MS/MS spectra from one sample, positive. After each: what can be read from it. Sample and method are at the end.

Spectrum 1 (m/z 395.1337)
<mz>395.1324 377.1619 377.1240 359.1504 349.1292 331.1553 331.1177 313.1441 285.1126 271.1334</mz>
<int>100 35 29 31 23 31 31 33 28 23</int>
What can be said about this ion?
Ion C19H23O9+, likely [M+H]+ of C19H22O9; structure open. tR 4.7 min.
Peak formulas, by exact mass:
271.1334: C17H19O3+
285.1126: C17H17O4+
331.1177: C18H19O6+ (loss of CH2O2 + H2O)
349.1292: C18H21O7+ (loss of CH2O2)
377.1240: C19H21O8+ (loss of H2O)
395.1324: C19H23O9+ (precursor)

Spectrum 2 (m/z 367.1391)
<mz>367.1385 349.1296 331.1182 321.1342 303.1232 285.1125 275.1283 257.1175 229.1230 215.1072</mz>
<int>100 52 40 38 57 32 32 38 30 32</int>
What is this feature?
Ion C18H23O8+, likely [M+H]+ of C18H22O8; structure open. tR 4.7 min.
Peak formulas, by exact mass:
215.1072: C14H15O2+
229.1230: C15H17O2+
257.1175: C16H17O3+
275.1283: C16H19O4+ (loss of C2H4O4)
285.1125: C17H17O4+ (loss of CH6O4)
303.1232: C17H19O5+ (loss of CH2O2 + H2O)
321.1342: C17H21O6+ (loss of CH2O2)
331.1182: C18H19O6+ (loss of 2 H2O)
367.1385: C18H23O8+ (precursor)

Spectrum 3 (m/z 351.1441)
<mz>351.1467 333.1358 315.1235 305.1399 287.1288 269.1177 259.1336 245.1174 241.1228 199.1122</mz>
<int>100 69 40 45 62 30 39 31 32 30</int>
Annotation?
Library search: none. No formula scored well. Precursor loses 2 H2O to 315.1235, CH2O2 + H2O to 287.1288. tR 4.7 min.

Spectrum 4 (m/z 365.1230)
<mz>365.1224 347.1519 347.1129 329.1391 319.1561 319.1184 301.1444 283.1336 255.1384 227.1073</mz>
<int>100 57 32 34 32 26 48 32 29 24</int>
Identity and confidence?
Best ion formula, uncertain: C18H21O8+. This scan alone may not settle the call. tR 4.7 min.
Peak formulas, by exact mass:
227.1073: C15H15O2+
319.1184: C17H19O6+ (loss of CH2O2)
347.1129: C18H19O7+ (loss of H2O)
365.1224: C18H21O8+ (precursor)

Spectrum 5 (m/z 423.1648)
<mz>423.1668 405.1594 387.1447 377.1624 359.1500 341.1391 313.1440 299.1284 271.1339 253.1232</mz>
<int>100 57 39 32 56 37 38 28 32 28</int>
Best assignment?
Ion C21H27O9+, likely [M+H]+ of C21H26O9; structure open. Class: Prenol lipids. tR 4.8 min.
Peak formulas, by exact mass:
253.1232: C17H17O2+
271.1339: C17H19O3+
299.1284: C18H19O4+
313.1440: C19H21O4+
341.1391: C20H21O5+ (loss of CH6O4)
359.1500: C20H23O6+ (loss of CH2O2 + H2O)
387.1447: C21H23O7+ (loss of 2 H2O)
423.1668: C21H27O9+ (precursor)

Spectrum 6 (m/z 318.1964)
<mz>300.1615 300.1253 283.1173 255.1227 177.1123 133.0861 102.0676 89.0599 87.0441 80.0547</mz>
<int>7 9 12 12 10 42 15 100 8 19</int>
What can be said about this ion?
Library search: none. No formula scored well. Low-mass fragments fit 89.0599 C4H9O2+, 87.0441 C4H7O2+. Commonly read as 89.0599 (polyethylene glycol unit), though other structures fit. tR 4.8 min.

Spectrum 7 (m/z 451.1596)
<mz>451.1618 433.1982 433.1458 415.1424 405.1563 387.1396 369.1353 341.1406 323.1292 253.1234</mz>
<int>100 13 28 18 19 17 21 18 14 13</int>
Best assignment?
The ion is C22H27O10+. This scan alone may not settle the call. tR 4.8 min.

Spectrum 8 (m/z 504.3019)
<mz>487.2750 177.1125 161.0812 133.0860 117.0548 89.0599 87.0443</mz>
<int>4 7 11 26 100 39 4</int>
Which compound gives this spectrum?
Likely COC(=O)COCCOCCOCCOCCOCCOCCOCCOCCOCCO (C21H42O12, [M+NH4]+). Class: Carboxylic acids and derivatives. tR 4.8 min.
Peak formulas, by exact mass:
87.0443: C4H7O2+
89.0599: C4H9O2+ from *CCOCCO
117.0548: C5H9O3+
133.0860: C6H13O3+ from *CCOCCOCCO
161.0812: C7H13O4+
177.1125: C8H17O4+ from *CCOCCOCCOCCO
Ranked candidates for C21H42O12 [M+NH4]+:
COC(=O)COCCOCCOCCOCCOCCOCCOCCOCCOCCO 79%
other 21%

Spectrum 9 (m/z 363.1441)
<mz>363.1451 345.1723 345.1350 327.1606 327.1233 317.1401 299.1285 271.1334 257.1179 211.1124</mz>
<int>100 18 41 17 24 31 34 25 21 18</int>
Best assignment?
The ion is C19H23O7+. Possibly formed in the source. tR 4.8 min.
Peak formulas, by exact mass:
211.1124: C15H15O+
257.1179: C16H17O3+
271.1334: C17H19O3+ (loss of C2H4O4)
299.1285: C18H19O4+ (loss of CH2O2 + H2O)
327.1233: C19H19O5+ (loss of 2 H2O)
363.1451: C19H23O7+ (precursor)

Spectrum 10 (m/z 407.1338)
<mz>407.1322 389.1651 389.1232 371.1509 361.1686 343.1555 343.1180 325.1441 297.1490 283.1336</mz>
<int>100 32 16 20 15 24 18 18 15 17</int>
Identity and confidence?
Best ion formula, uncertain: C20H23O9+. Possibly formed in the source. tR 4.9 min.
Peak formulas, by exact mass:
283.1336: C18H19O3+
343.1180: C19H19O6+ (loss of CH2O2 + H2O)
389.1232: C20H21O8+ (loss of H2O)
407.1322: C20H23O9+ (precursor)

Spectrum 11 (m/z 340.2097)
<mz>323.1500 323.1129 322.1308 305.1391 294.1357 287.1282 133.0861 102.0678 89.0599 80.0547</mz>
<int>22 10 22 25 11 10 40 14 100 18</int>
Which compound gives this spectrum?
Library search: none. No formula scored well. Low-mass fragments fit 133.0861 C6H13O3+, 89.0599 C4H9O2+. Commonly read as 133.0861 (polyethylene glycol unit), 89.0599 (polyethylene glycol unit), though other structures fit. tR 4.9 min.

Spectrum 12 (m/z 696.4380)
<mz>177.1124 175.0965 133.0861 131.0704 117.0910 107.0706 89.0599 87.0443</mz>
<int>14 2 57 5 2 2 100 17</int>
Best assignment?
Likely HO-PEG15-OH, OCCOCCOCCOCCOCCOCCOCCOCCOCCOCCOCCOCCOCCOCCOCCO (C30H62O16, [M+NH4]+). Class: Organooxygen compounds. tR 4.9 min.
Peak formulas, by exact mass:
87.0443: C4H7O2+
89.0599: C4H9O2+ from *CCOCCO
131.0704: C6H11O3+
133.0861: C6H13O3+ from *CCOCCOCCO
177.1124: C8H17O4+ from *CCOCCOCCOCCO
Ranked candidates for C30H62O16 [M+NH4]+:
HO-PEG15-OH, OCCOCCOCCOCCOCCOCCOCCOCCOCCOCCOCCOCCOCCOCCOCCO 89%
other 11%

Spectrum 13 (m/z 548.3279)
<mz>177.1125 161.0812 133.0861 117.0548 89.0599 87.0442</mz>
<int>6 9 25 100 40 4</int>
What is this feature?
Likely COC(=O)COCCOCCOCCOCCOCCOCCOCCOCCOCCOCCO (C23H46O13, [M+NH4]+). Class: Carboxylic acids and derivatives. tR 5.0 min.
Peak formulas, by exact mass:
87.0442: C4H7O2+
89.0599: C4H9O2+ from *CCOCCO
117.0548: C5H9O3+
133.0861: C6H13O3+ from *CCOCCOCCO
161.0812: C7H13O4+
177.1125: C8H17O4+ from *CCOCCOCCOCCO
Ranked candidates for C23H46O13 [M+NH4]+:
COC(=O)COCCOCCOCCOCCOCCOCCOCCOCCOCCOCCO 73%
O=C(O)CCOCCOCCOCCOCCOCCOCCOCCOCCOCCOCCO 4%
other 23%

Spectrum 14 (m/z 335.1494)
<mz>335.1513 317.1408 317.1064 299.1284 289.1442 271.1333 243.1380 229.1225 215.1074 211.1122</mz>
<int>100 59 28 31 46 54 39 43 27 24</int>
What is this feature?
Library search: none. No formula scored well. Precursor loses 2 H2O to 299.1284, CH2O2 to 289.1442, CH2O2 + H2O to 271.1333. tR 5.0 min.

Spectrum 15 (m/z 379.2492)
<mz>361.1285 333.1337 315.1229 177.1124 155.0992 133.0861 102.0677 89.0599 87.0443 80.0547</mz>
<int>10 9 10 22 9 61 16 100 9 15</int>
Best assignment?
Best ion formula, uncertain: C22H35O5+. tR 5.0 min.
Peak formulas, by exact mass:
87.0443: C4H7O2+

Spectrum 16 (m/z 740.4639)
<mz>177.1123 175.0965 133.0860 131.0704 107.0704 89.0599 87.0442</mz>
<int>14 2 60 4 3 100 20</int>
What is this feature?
Likely HO-PEG16-OH, OCCOCCOCCOCCOCCOCCOCCOCCOCCOCCOCCOCCOCCOCCOCCOCCO (C32H66O17, [M+NH4]+). Class: Organooxygen compounds. tR 5.0 min.
Peak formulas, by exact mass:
87.0442: C4H7O2+
89.0599: C4H9O2+ from *CCOCCO
131.0704: C6H11O3+
133.0860: C6H13O3+ from *CCOCCOCCO
177.1123: C8H17O4+ from *CCOCCOCCOCCO
Ranked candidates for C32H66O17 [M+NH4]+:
HO-PEG16-OH, OCCOCCOCCOCCOCCOCCOCCOCCOCCOCCOCCOCCOCCOCCOCCOCCO 84%
other 16%

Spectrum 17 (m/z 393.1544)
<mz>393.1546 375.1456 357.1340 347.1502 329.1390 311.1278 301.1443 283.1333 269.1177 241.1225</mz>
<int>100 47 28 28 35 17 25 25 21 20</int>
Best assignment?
The ion is C20H25O8+. tR 5.0 min.
Peak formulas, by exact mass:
241.1225: C16H17O2+
269.1177: C17H17O3+
283.1333: C18H19O3+
301.1443: C18H21O4+ (loss of C2H4O4)
311.1278: C19H19O4+ (loss of CH6O4)
329.1390: C19H21O5+ (loss of CH2O2 + H2O)
347.1502: C19H23O6+ (loss of CH2O2)
357.1340: C20H21O6+ (loss of 2 H2O)
393.1546: C20H25O8+ (precursor)

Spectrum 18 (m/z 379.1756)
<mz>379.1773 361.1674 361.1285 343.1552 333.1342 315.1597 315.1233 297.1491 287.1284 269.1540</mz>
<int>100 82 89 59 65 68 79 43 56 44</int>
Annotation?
Ion C20H27O7+, likely [M+H]+ of C20H26O7; structure open. tR 5.1 min.
Peak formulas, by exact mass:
269.1540: C18H21O2+
287.1284: C17H19O4+ (loss of C3H8O3)
297.1491: C19H21O3+ (loss of CH6O4)
315.1233: C18H19O5+ (loss of C2H8O2)
315.1597: C19H23O4+ (loss of CH2O2 + H2O)
333.1342: C18H21O6+ (loss of C2H6O)
343.1552: C20H23O5+ (loss of 2 H2O)
379.1773: C20H27O7+ (precursor)

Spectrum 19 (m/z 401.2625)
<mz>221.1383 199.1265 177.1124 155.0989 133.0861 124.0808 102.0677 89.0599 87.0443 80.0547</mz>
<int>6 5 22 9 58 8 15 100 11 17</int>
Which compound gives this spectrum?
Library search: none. No formula scored well. Low-mass fragments fit 133.0861 C6H13O3+, 89.0599 C4H9O2+, 87.0443 C4H7O2+. Commonly read as 133.0861 (polyethylene glycol unit), 89.0599 (polyethylene glycol unit), though other structures fit. tR 5.1 min.

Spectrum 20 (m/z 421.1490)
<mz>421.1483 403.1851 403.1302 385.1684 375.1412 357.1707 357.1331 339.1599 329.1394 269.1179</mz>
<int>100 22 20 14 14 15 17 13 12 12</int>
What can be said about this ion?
The ion is C21H25O9+. tR 5.2 min.
Peak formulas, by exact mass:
269.1179: C17H17O3+
329.1394: C19H21O5+ (loss of C2H4O4)
357.1331: C20H21O6+ (loss of CH2O2 + H2O)
421.1483: C21H25O9+ (precursor)

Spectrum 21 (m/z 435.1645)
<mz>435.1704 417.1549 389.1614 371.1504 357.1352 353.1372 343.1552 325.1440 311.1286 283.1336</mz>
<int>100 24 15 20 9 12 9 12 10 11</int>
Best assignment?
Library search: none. No formula scored well. Precursor loses H2O to 417.1549. tR 5.2 min.

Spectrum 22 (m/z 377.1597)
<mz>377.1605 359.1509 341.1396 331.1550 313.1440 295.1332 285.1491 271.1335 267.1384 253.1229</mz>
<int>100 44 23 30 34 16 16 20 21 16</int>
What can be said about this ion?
Ion C20H25O7+, likely [M+H]+ of C20H24O7; structure open. tR 5.2 min.
Peak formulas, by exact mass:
253.1229: C17H17O2+
267.1384: C18H19O2+
271.1335: C17H19O3+
285.1491: C18H21O3+ (loss of C2H4O4)
295.1332: C19H19O3+ (loss of CH6O4)
313.1440: C19H21O4+ (loss of CH2O2 + H2O)
331.1550: C19H23O5+ (loss of CH2O2)
341.1396: C20H21O5+ (loss of 2 H2O)
377.1605: C20H25O7+ (precursor)
Ranked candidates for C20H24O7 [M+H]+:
Ailanthone, C=C1C(O)C2(O)OCC34C(CC5C(C)=CC(=O)C(O)C5(C)C23)OC(=O)CC14 7%
CC1C(=O)OC2CC34C5CC(C(C)(C)C)C36CC(=O)OC6OC4(C(=O)O5)C21 5%
Shinjudilactone, CC1=CC(=O)C(O)C2(C)C1CC1OC(=O)CC3C(C)C4(O)C(=O)OCC13C42 5%
other 83%

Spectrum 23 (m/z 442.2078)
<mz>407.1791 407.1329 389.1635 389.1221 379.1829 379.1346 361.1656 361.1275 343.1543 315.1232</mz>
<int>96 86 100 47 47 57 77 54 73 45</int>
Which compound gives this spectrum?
Reads as metal adduct ion. tR 5.2 min.

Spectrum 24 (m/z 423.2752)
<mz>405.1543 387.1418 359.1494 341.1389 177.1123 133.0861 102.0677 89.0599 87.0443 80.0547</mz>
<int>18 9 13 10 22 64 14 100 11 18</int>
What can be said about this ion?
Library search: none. No formula scored well. Low-mass fragments fit 133.0861 C6H13O3+, 89.0599 C4H9O2+, 87.0443 C4H7O2+. Commonly read as 133.0861 (polyethylene glycol unit), 89.0599 (polyethylene glycol unit), though other structures fit. tR 5.3 min.

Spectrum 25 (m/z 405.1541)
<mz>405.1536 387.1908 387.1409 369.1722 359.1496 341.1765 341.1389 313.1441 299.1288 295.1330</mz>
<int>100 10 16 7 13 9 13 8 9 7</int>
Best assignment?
Reads as calcium adduct ion (CaC15H29N2O8+). tR 5.3 min.

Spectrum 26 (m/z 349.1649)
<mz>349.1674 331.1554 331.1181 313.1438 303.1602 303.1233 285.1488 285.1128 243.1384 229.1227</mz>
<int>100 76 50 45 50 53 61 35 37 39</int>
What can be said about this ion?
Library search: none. No formula scored well. Precursor loses H2O to 331.1554, CH2O2 to 303.1602, C2H6O to 303.1233, CH2O2 + H2O to 285.1488. tR 5.3 min.

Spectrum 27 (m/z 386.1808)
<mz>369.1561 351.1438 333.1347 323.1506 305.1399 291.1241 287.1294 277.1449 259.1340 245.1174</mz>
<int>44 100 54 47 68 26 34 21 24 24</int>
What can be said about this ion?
Ion C18H28NO8+, likely [M+NH4]+ of C18H24O8; structure open. tR 5.3 min.

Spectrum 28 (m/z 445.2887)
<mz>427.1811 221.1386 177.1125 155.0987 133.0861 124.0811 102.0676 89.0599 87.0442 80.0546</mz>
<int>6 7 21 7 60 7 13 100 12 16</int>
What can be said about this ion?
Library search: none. No formula scored well. Low-mass fragments fit 133.0861 C6H13O3+, 89.0599 C4H9O2+, 87.0442 C4H7O2+. Commonly read as 133.0861 (polyethylene glycol unit), 89.0599 (polyethylene glycol unit), though other structures fit. tR 5.4 min.

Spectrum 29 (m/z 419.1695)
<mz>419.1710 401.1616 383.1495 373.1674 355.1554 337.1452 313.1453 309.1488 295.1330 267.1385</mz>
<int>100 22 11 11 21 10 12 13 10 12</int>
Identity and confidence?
The ion is C22H27O8+. tR 5.4 min.
Peak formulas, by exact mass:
267.1385: C18H19O2+
295.1330: C19H19O3+
309.1488: C20H21O3+
383.1495: C22H23O6+ (loss of 2 H2O)
419.1710: C22H27O8+ (precursor)

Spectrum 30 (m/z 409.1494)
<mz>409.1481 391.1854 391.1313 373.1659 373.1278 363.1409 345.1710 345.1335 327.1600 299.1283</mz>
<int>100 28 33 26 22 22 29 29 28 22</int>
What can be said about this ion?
The ion is C20H25O9+. tR 5.4 min.
Peak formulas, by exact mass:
299.1283: C18H19O4+
345.1335: C19H21O6+ (loss of CH2O2 + H2O)
373.1278: C20H21O7+ (loss of 2 H2O)
409.1481: C20H25O9+ (precursor)

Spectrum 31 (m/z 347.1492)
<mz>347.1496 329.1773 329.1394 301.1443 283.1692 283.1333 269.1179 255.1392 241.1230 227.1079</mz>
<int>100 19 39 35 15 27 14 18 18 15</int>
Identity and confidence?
Ion C19H23O6+, likely [M+H]+ of C19H22O6; structure open. tR 5.4 min.
Peak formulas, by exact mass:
241.1230: C16H17O2+
269.1179: C17H17O3+ (loss of C2H6O3)
283.1333: C18H19O3+ (loss of CH2O2 + H2O)
301.1443: C18H21O4+ (loss of CH2O2)
329.1394: C19H21O5+ (loss of H2O)
347.1496: C19H23O6+ (precursor)
Ranked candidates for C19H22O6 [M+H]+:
Gibberellic acid, C=C1CC23CC1(O)CCC2C12C=CC(O)C(C)(C(=O)O1)C2C3C(=O)O 8%
Ponalactone A, CC(C)C1OC(=O)C=C2C1=CC1OC(=O)C3(C)C(O)C4OC4C2(C)C13 6%
other 86%

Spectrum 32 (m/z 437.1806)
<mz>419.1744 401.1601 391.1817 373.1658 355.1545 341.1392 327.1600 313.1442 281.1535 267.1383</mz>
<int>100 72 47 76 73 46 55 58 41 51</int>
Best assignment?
Ion C22H29O9+, likely [M+H]+ of C22H28O9; structure open. tR 5.4 min.
Peak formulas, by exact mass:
267.1383: C18H19O2+
281.1535: C19H21O2+
313.1442: C19H21O4+
327.1600: C20H23O4+
341.1392: C20H21O5+ (loss of C2H8O4)
355.1545: C21H23O5+ (loss of CH6O4)
373.1658: C21H25O6+ (loss of CH2O2 + H2O)
401.1601: C22H25O7+ (loss of 2 H2O)

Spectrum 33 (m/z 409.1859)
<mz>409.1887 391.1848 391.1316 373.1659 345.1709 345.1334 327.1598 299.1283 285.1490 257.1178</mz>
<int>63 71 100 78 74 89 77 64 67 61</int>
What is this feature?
Ion C21H29O8+, likely [M+H]+ of C21H28O8; structure open. tR 5.4 min.
Peak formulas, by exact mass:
257.1178: C16H17O3+
285.1490: C18H21O3+
299.1283: C18H19O4+
327.1598: C20H23O4+ (loss of CH6O4)
345.1334: C19H21O6+ (loss of C2H8O2)
345.1709: C20H25O5+ (loss of CH2O2 + H2O)
373.1659: C21H25O6+ (loss of 2 H2O)
409.1887: C21H29O8+ (precursor)

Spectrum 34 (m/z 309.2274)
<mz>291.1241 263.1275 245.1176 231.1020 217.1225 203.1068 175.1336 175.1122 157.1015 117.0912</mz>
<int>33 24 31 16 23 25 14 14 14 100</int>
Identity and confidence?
Ion C15H33O6+, likely [M+H]+ of C15H32O6; structure open. Some main peaks are unassigned, so the spectrum may be mixed. tR 5.5 min.

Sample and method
Source given for the study: environmental samples
MS platform: Q Exactive
This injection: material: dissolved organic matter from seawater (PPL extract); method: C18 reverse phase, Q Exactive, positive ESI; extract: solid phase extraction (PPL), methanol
Project: Lab ETNP 2017 and 2018
